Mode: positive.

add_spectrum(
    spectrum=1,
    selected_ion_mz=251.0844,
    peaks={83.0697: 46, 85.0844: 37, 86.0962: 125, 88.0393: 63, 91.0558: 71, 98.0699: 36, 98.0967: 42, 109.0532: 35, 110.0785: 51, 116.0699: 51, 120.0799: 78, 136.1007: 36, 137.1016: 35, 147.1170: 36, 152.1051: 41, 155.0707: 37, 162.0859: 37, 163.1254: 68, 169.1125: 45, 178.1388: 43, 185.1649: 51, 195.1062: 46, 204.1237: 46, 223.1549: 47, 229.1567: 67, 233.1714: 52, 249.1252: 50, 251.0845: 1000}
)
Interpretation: Ion formula probably C10H16N2NaO2S+. This ion alone may not settle the call. Elutes at 109 s.

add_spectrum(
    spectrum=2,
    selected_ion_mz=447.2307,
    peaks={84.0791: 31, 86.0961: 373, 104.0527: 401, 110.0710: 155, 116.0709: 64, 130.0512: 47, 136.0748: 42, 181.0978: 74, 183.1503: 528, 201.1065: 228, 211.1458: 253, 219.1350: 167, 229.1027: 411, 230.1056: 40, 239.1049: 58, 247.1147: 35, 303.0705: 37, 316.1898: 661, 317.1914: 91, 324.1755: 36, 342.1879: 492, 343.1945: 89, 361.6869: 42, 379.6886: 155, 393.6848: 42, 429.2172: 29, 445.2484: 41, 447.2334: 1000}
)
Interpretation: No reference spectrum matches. Formula candidates: C24H35N2O4S+ (score 0.27, explains 91%). Small ions: 116.0709 C5H10NO2+, 86.0961 C5H12N+. Often a marker: 86.0961 (leucine or isoleucine immonium); isomers are possible. Elutes at 109 s.

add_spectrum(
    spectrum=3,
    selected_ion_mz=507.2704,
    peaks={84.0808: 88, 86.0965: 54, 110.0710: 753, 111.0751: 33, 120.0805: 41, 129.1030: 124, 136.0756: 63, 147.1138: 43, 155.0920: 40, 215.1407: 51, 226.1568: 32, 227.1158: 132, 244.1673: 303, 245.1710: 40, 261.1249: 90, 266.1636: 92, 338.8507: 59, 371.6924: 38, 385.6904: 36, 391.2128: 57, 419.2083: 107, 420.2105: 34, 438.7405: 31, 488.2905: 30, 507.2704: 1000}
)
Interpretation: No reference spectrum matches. Formula candidates: C26H39N2O8+ (score 0.29, explains 83%). Small ions: 86.0965 C5H12N+, 84.0808 C5H10N+. Elutes at 88 s.

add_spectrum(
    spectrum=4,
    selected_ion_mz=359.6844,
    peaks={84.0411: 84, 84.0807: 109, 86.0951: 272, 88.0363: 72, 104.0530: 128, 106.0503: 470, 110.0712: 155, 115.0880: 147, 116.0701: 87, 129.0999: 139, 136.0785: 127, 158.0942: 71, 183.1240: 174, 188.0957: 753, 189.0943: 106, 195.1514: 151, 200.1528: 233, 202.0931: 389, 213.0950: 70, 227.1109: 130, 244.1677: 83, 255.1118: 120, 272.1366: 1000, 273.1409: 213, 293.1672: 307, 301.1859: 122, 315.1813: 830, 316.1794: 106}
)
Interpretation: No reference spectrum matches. No formula scored well. Small ions: 116.0701 C5H10NO2+, 86.0951 C5H12N+, 84.0807 C5H10N+. Often a marker: 86.0951 (leucine or isoleucine immonium); isomers are possible. Elutes at 101 s.

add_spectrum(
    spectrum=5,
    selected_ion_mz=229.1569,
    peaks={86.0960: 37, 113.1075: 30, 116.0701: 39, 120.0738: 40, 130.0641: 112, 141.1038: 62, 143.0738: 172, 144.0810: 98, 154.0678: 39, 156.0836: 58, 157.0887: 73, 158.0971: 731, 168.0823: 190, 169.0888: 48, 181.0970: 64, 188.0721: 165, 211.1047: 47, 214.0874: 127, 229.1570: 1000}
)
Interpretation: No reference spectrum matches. Formula candidates: C11H21N2O3+ (score 0.24, explains 54%). Elutes at 89 s.

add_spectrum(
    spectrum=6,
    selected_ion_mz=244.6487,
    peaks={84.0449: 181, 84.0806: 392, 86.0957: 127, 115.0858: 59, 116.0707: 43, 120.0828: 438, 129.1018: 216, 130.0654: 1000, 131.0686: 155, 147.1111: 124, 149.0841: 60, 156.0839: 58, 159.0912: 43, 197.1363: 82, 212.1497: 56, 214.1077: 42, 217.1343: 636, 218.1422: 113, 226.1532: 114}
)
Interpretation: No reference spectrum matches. No formula scored well. Elutes at 97 s.

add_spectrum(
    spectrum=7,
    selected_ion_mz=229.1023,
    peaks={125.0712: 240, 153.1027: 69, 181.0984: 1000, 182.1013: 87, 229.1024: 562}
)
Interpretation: Ion formula C10H17N2O2S+; adduct and structure open. Elutes at 105 s.

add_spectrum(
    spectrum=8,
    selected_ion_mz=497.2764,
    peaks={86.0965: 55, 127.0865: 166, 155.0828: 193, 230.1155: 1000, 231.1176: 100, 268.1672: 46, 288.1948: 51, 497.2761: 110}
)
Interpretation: [M+H]+ of C22H36N6O7; a weak lead is CCC(C)C(NC(=O)C1CCCN1C(=O)CN)C(=O)N1CCCC1C(=O)NC(CC(N)=O)C(=O)O or something close to it. Elutes at 98 s.
Peak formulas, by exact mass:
  86.0965: C5H12N+
  127.0865: C6H11N2O+
  288.1948: C18H26NO2+
Structure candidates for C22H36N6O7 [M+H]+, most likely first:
  CCC(C)C(NC(=O)C1CCCN1C(=O)CN)C(=O)N1CCCC1C(=O)NC(CC(N)=O)C(=O)O (0.30)
  CC(C)CC(NC(=O)C1CCCN1C(=O)CN)C(=O)N1CCCC1C(=O)NC(CC(N)=O)C(=O)O (in silico) (0.10)
  not listed (0.60)

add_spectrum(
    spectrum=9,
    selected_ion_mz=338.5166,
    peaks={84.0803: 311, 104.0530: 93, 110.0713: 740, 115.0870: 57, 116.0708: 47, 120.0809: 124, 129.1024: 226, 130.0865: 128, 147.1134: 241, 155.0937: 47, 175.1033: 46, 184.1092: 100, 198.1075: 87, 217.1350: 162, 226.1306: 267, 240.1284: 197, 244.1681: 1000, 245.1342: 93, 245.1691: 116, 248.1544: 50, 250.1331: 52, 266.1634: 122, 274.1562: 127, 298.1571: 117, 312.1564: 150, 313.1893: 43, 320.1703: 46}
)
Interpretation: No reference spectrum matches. No formula scored well. Small ions: 120.0809 C8H10N+, 115.0870 C5H11N2O+, 84.0803 C5H10N+. Often a marker: 84.0803 (lysine or pipecolate immonium); isomers are possible. Elutes at 93 s.

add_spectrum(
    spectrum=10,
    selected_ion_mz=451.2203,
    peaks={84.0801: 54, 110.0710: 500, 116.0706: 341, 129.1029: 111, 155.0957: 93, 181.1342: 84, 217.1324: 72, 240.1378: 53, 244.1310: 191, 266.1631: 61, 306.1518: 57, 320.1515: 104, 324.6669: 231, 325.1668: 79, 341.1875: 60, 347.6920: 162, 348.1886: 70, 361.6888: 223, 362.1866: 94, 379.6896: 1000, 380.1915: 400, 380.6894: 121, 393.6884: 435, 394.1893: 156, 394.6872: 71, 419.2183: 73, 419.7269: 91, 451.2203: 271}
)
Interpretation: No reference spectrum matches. No formula scored well. Small ions: 116.0706 C5H10NO2+, 84.0801 C5H10N+. Elutes at 92 s.

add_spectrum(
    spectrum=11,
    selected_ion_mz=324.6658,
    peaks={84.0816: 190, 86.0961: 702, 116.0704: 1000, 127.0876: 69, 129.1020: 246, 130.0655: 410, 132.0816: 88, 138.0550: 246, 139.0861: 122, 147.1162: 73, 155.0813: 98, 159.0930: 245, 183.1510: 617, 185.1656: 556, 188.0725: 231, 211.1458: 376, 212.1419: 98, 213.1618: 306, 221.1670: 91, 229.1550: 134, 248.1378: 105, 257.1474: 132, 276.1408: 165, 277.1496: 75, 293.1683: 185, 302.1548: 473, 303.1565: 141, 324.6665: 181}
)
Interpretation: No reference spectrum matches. No formula scored well. Small ions: 116.0704 C5H10NO2+, 86.0961 C5H12N+, 84.0816 C5H10N+. Often a marker: 86.0961 (leucine or isoleucine immonium), 84.0816 (lysine or pipecolate immonium); isomers are possible. Elutes at 92 s.

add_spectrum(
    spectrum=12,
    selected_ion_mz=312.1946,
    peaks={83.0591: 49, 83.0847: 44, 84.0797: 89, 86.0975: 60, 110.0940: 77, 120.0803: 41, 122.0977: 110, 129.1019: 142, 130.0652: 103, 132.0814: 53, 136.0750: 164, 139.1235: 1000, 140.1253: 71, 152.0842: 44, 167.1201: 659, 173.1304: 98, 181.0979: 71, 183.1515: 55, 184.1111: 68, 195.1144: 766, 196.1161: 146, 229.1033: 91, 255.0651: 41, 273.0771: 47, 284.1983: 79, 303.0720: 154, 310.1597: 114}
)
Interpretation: Ion formula probably C15H26N3O4+. Elutes at 108 s.

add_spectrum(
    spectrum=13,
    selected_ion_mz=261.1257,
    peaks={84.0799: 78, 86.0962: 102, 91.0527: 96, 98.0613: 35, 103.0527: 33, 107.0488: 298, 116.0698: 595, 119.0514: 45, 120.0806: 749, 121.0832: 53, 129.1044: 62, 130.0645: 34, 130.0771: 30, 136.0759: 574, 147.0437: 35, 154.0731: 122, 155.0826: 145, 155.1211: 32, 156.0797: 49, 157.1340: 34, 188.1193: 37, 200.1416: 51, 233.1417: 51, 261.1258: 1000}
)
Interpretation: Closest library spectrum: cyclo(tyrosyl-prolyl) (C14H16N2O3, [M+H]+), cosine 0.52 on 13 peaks; too weak to name it. Formula candidates: C11H21N2O3S+ (score 0.67, explains 84%); C14H17N2O3+ (score 0.33, explains 83%). If right, neutral C11H20N2O3S, [M+H]+. Assuming C11H21N2O3S+: main product ions: 157.1340 C8H17N2O+, 156.0797 C11H10N+, 155.0826 C7H11N2O2+, 136.0759 C8H10NO+, 130.0645 C9H8N+, 120.0806 C8H10N+, 119.0514 C5H11OS+, 116.0698 C5H10NO2+, 107.0488 C7H7O+, 103.0527 C8H7+, 98.0613 C5H8NO+, 91.0527 C7H7+, 86.0962 C5H12N+, 84.0799 C5H10N+. Elutes at 99 s.

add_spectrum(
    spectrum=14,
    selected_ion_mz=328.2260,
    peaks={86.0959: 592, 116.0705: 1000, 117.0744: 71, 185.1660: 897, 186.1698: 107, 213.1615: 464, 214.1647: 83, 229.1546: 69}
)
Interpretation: [M+H]+ of C16H29N3O4; a weak lead is Leu-Val-Pro, CC(C)CC(N)C(=O)NC(C(=O)N1CCCC1C(=O)O)C(C)C or something close to it. Elutes at 86 s.
Peak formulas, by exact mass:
  86.0959: C5H12N+
  116.0705: C5H10NO2+
  185.1660: C10H21N2O+
  213.1615: C11H21N2O2+
  229.1546: C11H21N2O3+
Structure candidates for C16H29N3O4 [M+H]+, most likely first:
  Ile-Val-Pro, CCC(C)C(N)C(=O)NC(C(=O)N1CCCC1C(=O)O)C(C)C (0.10)
  Val-Ile-Pro, CCC(C)C(NC(=O)C(N)C(C)C)C(=O)N1CCCC1C(=O)O (0.08)
  Leu-Val-Pro, CC(C)CC(N)C(=O)NC(C(=O)N1CCCC1C(=O)O)C(C)C (0.06)
  Val-Leu-Pro, CC(C)CC(NC(=O)C(N)C(C)C)C(=O)N1CCCC1C(=O)O (0.04)
  not listed (0.72)

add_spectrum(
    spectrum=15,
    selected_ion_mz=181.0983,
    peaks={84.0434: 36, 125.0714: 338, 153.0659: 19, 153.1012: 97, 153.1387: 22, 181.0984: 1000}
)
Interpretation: Ion formula C9H13N2O2+; adduct and structure open. A better scan would help confirm this. Elutes at 107 s.
Peak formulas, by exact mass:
  84.0434: C4H6NO+
  125.0714: C6H9N2O+
  153.0659: C7H9N2O2+
  153.1012: C8H13N2O+
  181.0984: precursor

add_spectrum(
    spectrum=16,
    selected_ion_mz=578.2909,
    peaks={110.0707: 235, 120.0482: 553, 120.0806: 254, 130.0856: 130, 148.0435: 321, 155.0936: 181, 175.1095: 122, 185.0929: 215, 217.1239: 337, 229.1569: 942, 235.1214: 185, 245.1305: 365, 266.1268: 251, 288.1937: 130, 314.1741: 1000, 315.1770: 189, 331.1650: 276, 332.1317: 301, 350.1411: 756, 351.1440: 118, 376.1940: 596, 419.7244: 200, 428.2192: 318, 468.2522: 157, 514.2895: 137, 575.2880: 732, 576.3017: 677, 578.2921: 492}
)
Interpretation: Likely formula C24H43N5O9S ([M+H]+, ion C24H44N5O9S+). Elutes at 103 s.
Peak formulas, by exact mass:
  110.0707: C5H8N3+
  120.0482: C4H10NOS+
  120.0806: C8H10N+
  130.0856: C6H12NO2+
  148.0435: C5H10NO2S+
  185.0929: C8H13N2O3+
  229.1569: C16H21O+
  332.1317: C14H22NO8+
  350.1411: C14H24NO9+
Structure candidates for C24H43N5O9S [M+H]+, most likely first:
  CC(C)CC(NC(=O)C1CCCN1C(=O)C(CCS(C)=O)NC(=O)C(NC(=O)C(N)C(C)O)C(C)O)C(=O)O (in silico) (0.07)
  CCC(C)C(NC(=O)C1CCCN1C(=O)C(CCS(C)=O)NC(=O)C(NC(=O)C(N)C(C)O)C(C)O)C(=O)O (in silico) (0.03)
  not listed (0.90)

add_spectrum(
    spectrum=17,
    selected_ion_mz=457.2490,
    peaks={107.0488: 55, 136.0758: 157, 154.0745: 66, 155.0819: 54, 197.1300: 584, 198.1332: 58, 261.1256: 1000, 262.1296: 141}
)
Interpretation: [M+H]+ of C24H32N4O5; a weak lead is Mabetailiamide, CC(C)C1NC(=O)C2CCCN2C(=O)C(Cc2ccc(O)cc2)NC(=O)C2CCCN2C1=O or something close to it. Likely class: Carboxylic acids and derivatives. Elutes at 86 s.
Peak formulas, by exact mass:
  107.0488: C7H7O+
  136.0758: C8H10NO+
  155.0819: C7H11N2O2+
  261.1256: C19H17O+
Structure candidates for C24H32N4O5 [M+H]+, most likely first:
  Mabetailiamide, CC(C)C1NC(=O)C2CCCN2C(=O)C(Cc2ccc(O)cc2)NC(=O)C2CCCN2C1=O (0.60)
  not listed (0.40)

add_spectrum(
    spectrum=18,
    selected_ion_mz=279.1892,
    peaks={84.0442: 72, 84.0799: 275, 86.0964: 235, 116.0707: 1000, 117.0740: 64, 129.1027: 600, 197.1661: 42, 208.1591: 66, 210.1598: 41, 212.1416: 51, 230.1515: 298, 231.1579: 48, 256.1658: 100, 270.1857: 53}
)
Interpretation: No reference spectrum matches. Formula candidates: C12H27N2O5+ (score 0.10, explains 75%). Small ions: 116.0707 C5H10NO2+, 86.0964 C5H12N+, 84.0799 C5H10N+. Often a marker: 86.0964 (leucine or isoleucine immonium), 84.0799 (lysine or pipecolate immonium); isomers are possible. Elutes at 102 s.

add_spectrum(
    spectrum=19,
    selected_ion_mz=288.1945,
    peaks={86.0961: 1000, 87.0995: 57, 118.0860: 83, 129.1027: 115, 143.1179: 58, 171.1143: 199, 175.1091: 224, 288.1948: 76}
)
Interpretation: [M+H]+ of C13H25N3O4; a weak lead is Ile-Gly-Val, CCC(C)C(N)C(=O)NCC(=O)NC(C(=O)O)C(C)C or something close to it. Elutes at 95 s.
Peak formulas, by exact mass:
  86.0961: C5H12N+
  118.0860: C5H12NO2+
  129.1027: C6H13N2O+
  143.1179: C7H15N2O+
  175.1091: C7H15N2O3+
Structure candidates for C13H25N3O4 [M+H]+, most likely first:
  Ile-Gly-Val, CCC(C)C(N)C(=O)NCC(=O)NC(C(=O)O)C(C)C (0.56)
  Leu-Gly-Val, CC(C)CC(N)C(=O)NCC(=O)NC(C(=O)O)C(C)C (0.06)
  not listed (0.38)

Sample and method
Organism listed for the study: Escherichia coli
Instrument: maXis 4G
Study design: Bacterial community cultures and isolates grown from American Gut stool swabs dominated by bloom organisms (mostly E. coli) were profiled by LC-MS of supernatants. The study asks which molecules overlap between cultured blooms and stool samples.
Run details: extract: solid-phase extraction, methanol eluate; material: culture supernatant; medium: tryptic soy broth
Dataset: AMG Bloom Attack
